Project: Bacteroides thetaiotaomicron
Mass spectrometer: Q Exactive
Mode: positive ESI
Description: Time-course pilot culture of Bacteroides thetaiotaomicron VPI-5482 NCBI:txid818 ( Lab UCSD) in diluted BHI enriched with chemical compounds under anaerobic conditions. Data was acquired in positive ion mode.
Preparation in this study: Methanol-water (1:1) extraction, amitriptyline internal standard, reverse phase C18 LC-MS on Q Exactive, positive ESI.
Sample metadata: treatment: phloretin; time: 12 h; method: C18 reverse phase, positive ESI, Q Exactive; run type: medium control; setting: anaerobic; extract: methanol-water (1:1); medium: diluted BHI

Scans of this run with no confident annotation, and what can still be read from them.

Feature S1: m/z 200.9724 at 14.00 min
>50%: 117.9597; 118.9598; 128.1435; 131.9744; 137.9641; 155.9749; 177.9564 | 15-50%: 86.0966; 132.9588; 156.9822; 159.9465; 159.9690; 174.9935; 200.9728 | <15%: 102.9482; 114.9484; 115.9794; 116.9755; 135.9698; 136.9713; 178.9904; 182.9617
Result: Reads as inorganic or metal-containing ion.

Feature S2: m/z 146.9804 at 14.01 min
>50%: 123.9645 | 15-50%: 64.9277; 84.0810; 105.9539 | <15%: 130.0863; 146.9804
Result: Reads as inorganic or metal-containing ion. A better scan would help confirm this.

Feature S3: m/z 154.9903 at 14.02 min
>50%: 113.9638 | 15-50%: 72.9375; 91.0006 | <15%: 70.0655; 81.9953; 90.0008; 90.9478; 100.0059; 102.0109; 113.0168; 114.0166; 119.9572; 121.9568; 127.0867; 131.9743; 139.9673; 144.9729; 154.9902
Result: Probably not a sample metabolite as such: iron adduct ion, FeC4H7N2O+.
